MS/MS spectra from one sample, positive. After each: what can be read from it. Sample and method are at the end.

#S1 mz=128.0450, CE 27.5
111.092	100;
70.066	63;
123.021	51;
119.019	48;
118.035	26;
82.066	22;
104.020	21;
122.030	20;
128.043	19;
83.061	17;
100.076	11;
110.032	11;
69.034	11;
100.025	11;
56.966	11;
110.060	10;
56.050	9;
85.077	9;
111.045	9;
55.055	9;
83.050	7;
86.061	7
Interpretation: No confident formula. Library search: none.

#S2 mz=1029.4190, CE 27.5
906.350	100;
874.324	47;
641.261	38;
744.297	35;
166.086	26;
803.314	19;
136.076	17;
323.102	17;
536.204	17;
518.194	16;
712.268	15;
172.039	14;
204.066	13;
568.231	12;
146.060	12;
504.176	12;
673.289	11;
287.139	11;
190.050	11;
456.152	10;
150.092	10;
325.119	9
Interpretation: Small ions: 166.086 C9H12NO2+, 150.092 C9H12NO+, 136.076 C8H10NO+. Possible markers: 136.076 (tyrosine immonium). No confident formula. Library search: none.

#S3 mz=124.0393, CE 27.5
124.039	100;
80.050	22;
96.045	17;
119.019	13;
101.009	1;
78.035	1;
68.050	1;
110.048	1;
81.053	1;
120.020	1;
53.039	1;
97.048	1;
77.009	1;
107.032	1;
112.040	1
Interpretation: [M+H]+ of C6H5NO2, probably nicotinic acid, O=C(O)c1cccnc1. Likely class: Pyridines and derivatives.
Peak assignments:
  68.050 C4H6N+ (loss of C2O2)
  78.035 C5H4N+ (loss of CH2O2)
  80.050 C5H6N+ (loss of CO2)
  96.045 C5H6NO+ (loss of CO)
  124.039 C6H6NO2+ precursor
Structure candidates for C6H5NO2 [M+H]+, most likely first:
  nicotinic acid, O=C(O)c1cccnc1: 0.86
  1,4-dihydrofuro[3,4-b]pyrrol-6-one, O=C1OCc2cc[nH]c21: 0.04
  not listed: 0.10

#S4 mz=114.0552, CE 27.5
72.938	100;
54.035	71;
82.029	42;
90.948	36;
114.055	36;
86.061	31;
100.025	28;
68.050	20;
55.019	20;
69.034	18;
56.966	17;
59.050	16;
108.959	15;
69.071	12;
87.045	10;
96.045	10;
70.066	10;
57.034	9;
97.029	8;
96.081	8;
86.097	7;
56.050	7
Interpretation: Likely formula C5H7NO2 ([M+H]+, ion C5H8NO2+).
Peak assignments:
  54.035 C3H4N+ (loss of C2H4O2)
  55.019 C3H3O+ (loss of C2H5NO)
  56.050 C3H6N+ (loss of C2H2O2)
  57.034 C3H5O+ (loss of C2H3NO)
  59.050 C3H7O+ (loss of C2HNO)
  68.050 C4H6N+ (loss of CH2O2)
  69.034 C4H5O+ (loss of CH3NO)
  70.066 C4H8N+ (loss of CO2)
  82.029 C4H4NO+ (loss of CH4O)
  86.061 C4H8NO+ (loss of CO)
  87.045 C4H7O2+ (loss of HCN)
  96.045 C5H6NO+ (loss of H2O)
  97.029 C5H5O2+ (loss of NH3)
  114.055 C5H8NO2+ precursor

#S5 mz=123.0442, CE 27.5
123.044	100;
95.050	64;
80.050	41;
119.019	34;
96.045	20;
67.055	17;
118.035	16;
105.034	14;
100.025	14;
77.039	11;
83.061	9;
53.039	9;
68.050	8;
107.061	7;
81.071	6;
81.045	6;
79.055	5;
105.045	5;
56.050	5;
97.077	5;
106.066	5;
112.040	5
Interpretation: Likely formula C7H6O2 ([M+H]+, ion C7H7O2+).

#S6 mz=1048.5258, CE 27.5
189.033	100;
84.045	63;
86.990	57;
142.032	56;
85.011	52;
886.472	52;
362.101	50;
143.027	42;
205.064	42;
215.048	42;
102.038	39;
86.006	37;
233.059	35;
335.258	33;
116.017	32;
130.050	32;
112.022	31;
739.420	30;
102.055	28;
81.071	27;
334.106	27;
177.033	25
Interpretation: Precursor loses C6H10O5 to 886.472. Small ions: 130.050 C5H8NO3+, 102.055 C4H8NO2+. No confident formula. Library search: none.

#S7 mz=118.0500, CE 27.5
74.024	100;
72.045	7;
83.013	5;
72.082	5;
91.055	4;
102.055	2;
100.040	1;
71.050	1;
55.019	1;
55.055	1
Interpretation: [M+H]+ of C4H7NO3; best candidate, uncertain: Aspartic-4-semialdehyde, NC(CC=O)C(=O)O. Likely class: Carboxylic acids and derivatives.
Peak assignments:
  72.045 C3H6NO+ (loss of CH2O2)
  74.024 C2H4NO2+ (loss of C2H4O)
  83.013 C4H3O2+ (loss of H2O + NH3)
Structure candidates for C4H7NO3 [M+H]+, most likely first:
  Aspartic-4-semialdehyde, NC(CC=O)C(=O)O: 0.63
  4-hydroxyazetidine-2-carboxylic acid, O=C(O)C1CC(O)N1: 0.08
  3-amino-5-hydroxyoxolan-2-one, NC1CC(O)OC1=O: 0.03
  not listed: 0.26

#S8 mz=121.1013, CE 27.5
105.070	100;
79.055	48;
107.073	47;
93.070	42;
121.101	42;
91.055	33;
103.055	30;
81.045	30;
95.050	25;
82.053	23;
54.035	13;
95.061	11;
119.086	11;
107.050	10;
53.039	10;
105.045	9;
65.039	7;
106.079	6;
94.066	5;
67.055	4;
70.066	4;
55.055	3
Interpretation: Best ion formula, uncertain: C9H13+.
Peak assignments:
  53.039 C4H5+ (loss of C5H8)
  65.039 C5H5+ (loss of C4H8)
  67.055 C5H7+ (loss of C4H6)
  79.055 C6H7+ (loss of C3H6)
  91.055 C7H7+ (loss of C2H6)
  93.070 C7H9+ (loss of C2H4)
  105.070 C8H9+ (loss of CH4)
  121.101 C9H13+ precursor
Structure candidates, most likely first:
  2,6-dimethylhept-5-en-3-yn-2-ol, CC(C)=CC#CC(C)(C)O as [M+H-H2O]+: 0.09
  1,2,4-Trimethylbenzene, Cc1ccc(C)c(C)c1 as [M+H]+: 0.05
  2-methylocta-3,5,7-trien-2-ol, C=CC=CC=CC(C)(C)O as [M+H-H2O]+: 0.03
  not listed: 0.83

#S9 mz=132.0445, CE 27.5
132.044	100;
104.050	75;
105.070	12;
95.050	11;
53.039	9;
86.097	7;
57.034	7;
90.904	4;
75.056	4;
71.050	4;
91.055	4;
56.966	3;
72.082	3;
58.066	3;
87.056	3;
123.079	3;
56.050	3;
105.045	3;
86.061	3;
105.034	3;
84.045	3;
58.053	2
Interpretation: Best ion formula, uncertain: C8H6NO+. The call may need more than this one scan.
Peak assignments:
  104.050 C7H6N+ (loss of CO)
  132.044 C8H6NO+ precursor

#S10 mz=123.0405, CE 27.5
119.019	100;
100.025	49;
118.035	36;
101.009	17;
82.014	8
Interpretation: Probably not a sample metabolite as such: magnesium adduct ion, MgC4H7N2O+.

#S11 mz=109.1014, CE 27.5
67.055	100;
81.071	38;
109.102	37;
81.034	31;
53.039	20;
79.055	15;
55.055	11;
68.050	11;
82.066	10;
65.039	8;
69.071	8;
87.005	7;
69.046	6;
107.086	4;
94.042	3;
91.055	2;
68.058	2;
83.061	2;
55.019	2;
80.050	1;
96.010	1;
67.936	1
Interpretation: Precursor loses C2H4 to 81.071, C3H6 to 67.055, C4H8 to 53.039. No confident formula. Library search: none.

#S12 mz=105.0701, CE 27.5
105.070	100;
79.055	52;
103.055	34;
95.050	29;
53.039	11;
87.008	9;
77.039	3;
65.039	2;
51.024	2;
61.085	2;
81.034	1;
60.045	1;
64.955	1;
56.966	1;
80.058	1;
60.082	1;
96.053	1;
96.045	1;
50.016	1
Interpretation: Small ions: 103.055 C8H7+, 77.039 C6H5+. No confident formula. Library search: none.

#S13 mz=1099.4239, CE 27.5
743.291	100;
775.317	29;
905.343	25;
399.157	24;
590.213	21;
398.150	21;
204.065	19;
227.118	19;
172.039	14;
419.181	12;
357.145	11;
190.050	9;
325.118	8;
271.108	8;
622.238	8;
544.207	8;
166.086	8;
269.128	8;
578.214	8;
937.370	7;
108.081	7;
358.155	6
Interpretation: Precursor loses C12H20O10 to 775.317. Small ions: 108.081 C7H10N+. No confident formula. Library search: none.

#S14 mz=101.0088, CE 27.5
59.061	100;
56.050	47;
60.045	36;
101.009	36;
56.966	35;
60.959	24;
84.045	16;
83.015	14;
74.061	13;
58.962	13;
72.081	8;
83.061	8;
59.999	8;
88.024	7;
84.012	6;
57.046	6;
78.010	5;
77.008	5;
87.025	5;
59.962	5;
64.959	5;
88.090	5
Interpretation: Precursor loses C3H6 to 58.962. No confident formula. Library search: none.

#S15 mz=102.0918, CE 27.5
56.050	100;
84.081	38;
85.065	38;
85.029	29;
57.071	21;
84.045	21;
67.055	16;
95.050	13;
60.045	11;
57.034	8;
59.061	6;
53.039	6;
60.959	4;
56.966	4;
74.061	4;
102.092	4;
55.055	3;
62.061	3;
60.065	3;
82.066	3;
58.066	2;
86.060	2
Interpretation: Precursor loses NH3 to 85.065, H2O to 84.081, CH3NO to 57.071, C2H6O to 56.050. No confident formula. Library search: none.

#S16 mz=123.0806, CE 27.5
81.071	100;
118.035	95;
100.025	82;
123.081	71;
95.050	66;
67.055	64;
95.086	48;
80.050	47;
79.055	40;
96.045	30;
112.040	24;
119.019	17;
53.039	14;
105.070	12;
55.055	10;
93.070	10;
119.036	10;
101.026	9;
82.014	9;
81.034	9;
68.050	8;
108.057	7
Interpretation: Best ion formula, uncertain: C8H11O+. The call may need more than this one scan.
Peak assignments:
  53.039 C4H5+ (loss of C4H6O)
  55.055 C4H7+ (loss of C4H4O)
  67.055 C5H7+ (loss of C3H4O)
  79.055 C6H7+ (loss of C2H4O)
  81.034 C5H5O+ (loss of C3H6)
  81.071 C6H9+ (loss of C2H2O)
  93.070 C7H9+ (loss of CH2O)
  95.050 C6H7O+ (loss of C2H4)
  95.086 C7H11+ (loss of CO)
  105.070 C8H9+ (loss of H2O)
  123.081 C8H11O+ precursor

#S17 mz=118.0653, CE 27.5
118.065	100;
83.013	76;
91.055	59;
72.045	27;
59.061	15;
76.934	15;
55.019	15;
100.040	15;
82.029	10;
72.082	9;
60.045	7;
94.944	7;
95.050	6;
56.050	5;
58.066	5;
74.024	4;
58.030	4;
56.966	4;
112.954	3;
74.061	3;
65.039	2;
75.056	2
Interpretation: The ion is C8H8N+. Some main peaks are unassigned, so the spectrum may be mixed.

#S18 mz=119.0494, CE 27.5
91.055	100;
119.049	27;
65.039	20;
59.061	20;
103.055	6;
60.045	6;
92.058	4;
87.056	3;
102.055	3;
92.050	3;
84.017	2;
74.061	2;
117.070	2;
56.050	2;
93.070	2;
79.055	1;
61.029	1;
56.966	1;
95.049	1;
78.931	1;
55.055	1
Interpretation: Precursor loses CO to 91.055. Formula candidates: C8H7O+, score 0.60. Under C8H7O+: peaks explained: 91.055 C7H7+, 65.039 C5H5+. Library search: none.

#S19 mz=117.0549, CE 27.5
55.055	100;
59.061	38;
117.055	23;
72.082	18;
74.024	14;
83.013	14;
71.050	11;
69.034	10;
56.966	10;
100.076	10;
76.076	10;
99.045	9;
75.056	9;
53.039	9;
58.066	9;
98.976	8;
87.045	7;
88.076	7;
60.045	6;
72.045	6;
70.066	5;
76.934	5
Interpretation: Likely formula C5H8O3 ([M+H]+, ion C5H9O3+).
Peak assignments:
  53.039 C4H5+ (loss of CH2O2 + H2O)
  55.055 C4H7+ (loss of CH2O3)
  69.034 C4H5O+ (loss of CH4O2)
  71.050 C4H7O+ (loss of CH2O2)
  83.013 C4H3O2+ (loss of CH6O)
  87.045 C4H7O2+ (loss of CH2O)
  99.045 C5H7O2+ (loss of H2O)
  117.055 C5H9O3+ precursor

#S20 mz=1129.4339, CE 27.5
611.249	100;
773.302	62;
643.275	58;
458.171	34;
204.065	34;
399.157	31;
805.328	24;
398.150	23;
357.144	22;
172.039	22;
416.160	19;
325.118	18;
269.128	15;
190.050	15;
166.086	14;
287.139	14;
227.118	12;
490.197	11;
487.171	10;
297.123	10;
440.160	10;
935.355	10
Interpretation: Precursor loses C12H20O10 to 805.328. No confident formula. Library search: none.

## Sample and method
Study organism: Hemerocallis fulva
MS platform: Q Exactive
Dataset: Reference metabolome of Hemerocallis fulva, several tissues, redundant spectra removed
